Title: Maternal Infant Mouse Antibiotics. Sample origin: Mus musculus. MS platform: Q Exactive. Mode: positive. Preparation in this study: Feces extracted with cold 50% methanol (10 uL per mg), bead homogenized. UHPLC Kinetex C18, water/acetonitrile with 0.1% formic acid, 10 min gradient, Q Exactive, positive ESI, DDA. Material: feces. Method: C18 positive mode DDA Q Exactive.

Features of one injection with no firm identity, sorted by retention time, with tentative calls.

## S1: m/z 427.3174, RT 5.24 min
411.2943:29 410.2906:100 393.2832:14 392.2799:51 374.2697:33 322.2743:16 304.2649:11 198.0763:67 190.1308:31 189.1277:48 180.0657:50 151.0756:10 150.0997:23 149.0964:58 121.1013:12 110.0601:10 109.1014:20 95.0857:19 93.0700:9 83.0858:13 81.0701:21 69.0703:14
Tentative composition C23H43N2O5+. This ion alone may not settle the call. Estimated probability 0.90.
Annotated peaks: m/z 69.0703 C5H9+ | m/z 81.0701 C6H9+ | m/z 83.0858 C6H11+ | m/z 93.0700 C7H9+ | m/z 95.0857 C7H11+ | m/z 109.1014 C8H13+ | m/z 110.0601 C6H8NO+ | m/z 121.1013 C9H13+ | m/z 149.0964 C10H13O+ | m/z 151.0756 C9H11O2+ | m/z 180.0657 C9H10NO3+ | m/z 189.1277 C13H17O+ | m/z 198.0763 C9H12NO4+ | m/z 304.2649 C20H34NO+ | m/z 322.2743 C20H36NO2+ | m/z 374.2697 C23H36NO3+ | m/z 392.2799 C23H38NO4+ | m/z 410.2906 C23H40NO5+

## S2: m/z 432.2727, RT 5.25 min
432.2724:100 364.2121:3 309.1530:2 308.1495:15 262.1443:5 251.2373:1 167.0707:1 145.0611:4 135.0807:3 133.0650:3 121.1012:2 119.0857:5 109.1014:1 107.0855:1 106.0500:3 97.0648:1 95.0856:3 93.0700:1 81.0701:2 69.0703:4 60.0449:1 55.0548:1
Composition C23H39NNaO5+; not identified further. This ion alone may not settle the call. Estimated probability 0.93.
Annotated peaks: m/z 55.0548 C4H7+ | m/z 60.0449 C2H6NO+ | m/z 69.0703 C5H9+ | m/z 81.0701 C6H9+ | m/z 93.0700 C7H9+ | m/z 95.0856 C7H11+ | m/z 97.0648 C6H9O+ | m/z 106.0500 C3H8NO3+ | m/z 107.0855 C8H11+ | m/z 109.1014 C8H13+ | m/z 119.0857 C9H11+ | m/z 121.1012 C9H13+ | m/z 133.0650 C9H9O+ | m/z 135.0807 C9H11O+ | m/z 167.0707 C9H11O3+ | m/z 251.2373 C17H31O+ | m/z 262.1443 C15H20NO3+ | m/z 432.2724 C23H39NNaO5+ precursor

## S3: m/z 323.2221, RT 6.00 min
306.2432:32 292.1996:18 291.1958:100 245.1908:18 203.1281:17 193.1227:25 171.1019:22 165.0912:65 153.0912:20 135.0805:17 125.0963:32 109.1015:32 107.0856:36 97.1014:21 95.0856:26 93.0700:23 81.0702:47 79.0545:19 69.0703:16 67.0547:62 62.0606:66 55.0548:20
Tentatively the lipid FA 18:4;O2 methyl ester (C19H30O4, [M+H]+). Estimated probability 0.51.
Annotated peaks: m/z 55.0548 C4H7+ | m/z 67.0547 C5H7+ | m/z 69.0703 C5H9+ | m/z 79.0545 C6H7+ | m/z 81.0702 C6H9+ | m/z 93.0700 C7H9+ | m/z 95.0856 C7H11+ | m/z 97.1014 C7H13+ | m/z 107.0856 C8H11+ | m/z 109.1015 C8H13+ | m/z 125.0963 C8H13O+ | m/z 135.0805 C9H11O+ | m/z 153.0912 C9H13O2+ | m/z 165.0912 C10H13O2+ | m/z 171.1019 C9H15O3+ | m/z 193.1227 C12H17O2+ | m/z 203.1281 C10H19O4+ | m/z 245.1908 C17H25O+ | m/z 291.1958 C18H27O3+

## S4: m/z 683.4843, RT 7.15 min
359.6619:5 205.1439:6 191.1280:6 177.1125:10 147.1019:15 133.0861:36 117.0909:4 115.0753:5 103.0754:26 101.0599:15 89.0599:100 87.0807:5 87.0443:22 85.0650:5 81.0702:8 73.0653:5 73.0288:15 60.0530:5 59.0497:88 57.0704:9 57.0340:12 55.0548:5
Small ions: 147.1019 C7H15O3+, 133.0861 C6H13O3+, 115.0753 C6H11O2+, 103.0754 C5H11O2+, 101.0599 C5H9O2+, 89.0599 C4H9O2+, 87.0443 C4H7O2+, 85.0650 C5H9O+, 81.0702 C6H9+, 73.0653 C4H9O+, 73.0288 C3H5O2+, 59.0497 C3H7O+, 57.0704 C4H9+, 57.0340 C3H5O+, 55.0548 C4H7+. Tentative formulas, best first: C37H67N2O9+, score 0.50. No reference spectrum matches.

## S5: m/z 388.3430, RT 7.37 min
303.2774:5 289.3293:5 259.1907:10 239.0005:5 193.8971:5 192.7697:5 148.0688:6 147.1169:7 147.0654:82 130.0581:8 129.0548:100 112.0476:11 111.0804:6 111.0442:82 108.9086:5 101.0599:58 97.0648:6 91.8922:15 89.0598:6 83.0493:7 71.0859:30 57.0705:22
Likely Di(2-ethylhexyl) adipate, CCCCC(CC)COC(=O)CCCCC(=O)OCC(CC)CCCC (C22H42O4, [M+NH4]+). Estimated probability 0.89.
Annotated peaks: m/z 57.0705 C4H9+ (*CCCC) | m/z 71.0859 C5H11+ | m/z 83.0493 C5H7O+ | m/z 97.0648 C6H9O+ | m/z 101.0599 C5H9O2+ | m/z 111.0442 C6H7O2+ | m/z 111.0804 C7H11O+ | m/z 129.0548 C6H9O3+ | m/z 147.0654 C6H11O4+ | m/z 147.1169 C11H15+ | m/z 259.1907 C14H27O4+ (*OC(=O)CCCCC(=O)OCC(CC)CCCC)
Chance of each structure for C22H42O4 [M+NH4]+: Di(2-ethylhexyl) adipate, CCCCC(CC)COC(=O)CCCCC(=O)OCC(CC)CCCC (0.89) | other (0.11)

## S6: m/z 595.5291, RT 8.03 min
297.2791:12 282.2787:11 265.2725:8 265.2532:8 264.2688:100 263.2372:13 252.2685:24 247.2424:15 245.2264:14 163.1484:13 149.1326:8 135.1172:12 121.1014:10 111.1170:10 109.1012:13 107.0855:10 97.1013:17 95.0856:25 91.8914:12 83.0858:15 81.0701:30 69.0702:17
Small ions: 163.1484 C12H19+, 149.1326 C11H17+, 135.1172 C10H15+, 121.1014 C9H13+, 111.1170 C8H15+, 109.1012 C8H13+, 107.0855 C8H11+, 97.1013 C7H13+, 95.0856 C7H11+, 83.0858 C6H11+, 81.0701 C6H9+, 69.0702 C5H9+. No formula scored well. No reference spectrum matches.

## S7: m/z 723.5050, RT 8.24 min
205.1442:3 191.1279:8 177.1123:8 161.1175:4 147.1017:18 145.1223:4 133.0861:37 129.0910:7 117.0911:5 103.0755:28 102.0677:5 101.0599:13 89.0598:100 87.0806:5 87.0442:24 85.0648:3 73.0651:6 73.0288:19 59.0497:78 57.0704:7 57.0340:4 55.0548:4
Tentative formulas, best first: C41H71O10+, score 0.86. The first would be C41H70O10 as [M+H]+. Assuming C41H71O10+: assigned ions: 191.1279 C9H19O4+, 161.1175 C8H17O3+, 147.1017 C7H15O3+, 129.0910 C7H13O2+, 117.0911 C6H13O2+, 103.0755 C5H11O2+, 101.0599 C5H9O2+, 87.0806 C5H11O+, 87.0442 C4H7O2+, 73.0651 C4H9O+, 73.0288 C3H5O2+, 59.0497 C3H7O+, 57.0704 C4H9+, 57.0340 C3H5O+. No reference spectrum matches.

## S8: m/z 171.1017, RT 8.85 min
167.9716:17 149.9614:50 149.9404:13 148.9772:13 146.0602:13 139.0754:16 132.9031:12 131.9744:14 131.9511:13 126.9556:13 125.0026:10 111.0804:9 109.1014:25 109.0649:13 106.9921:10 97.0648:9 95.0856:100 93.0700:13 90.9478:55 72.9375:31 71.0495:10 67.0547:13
C9H15O3+; most likely C9H14O3 as [M+H]+. No structure assigned. Much of the strong signal is not assigned to this ion.

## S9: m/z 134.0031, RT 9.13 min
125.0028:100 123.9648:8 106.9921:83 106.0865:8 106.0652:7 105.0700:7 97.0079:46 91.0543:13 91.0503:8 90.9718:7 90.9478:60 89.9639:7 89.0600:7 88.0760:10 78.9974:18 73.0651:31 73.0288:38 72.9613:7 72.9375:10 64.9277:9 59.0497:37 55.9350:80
Precursor loses HCN to 106.9921. Small ions: 73.0288 C3H5O2+. No formula scored well. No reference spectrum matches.
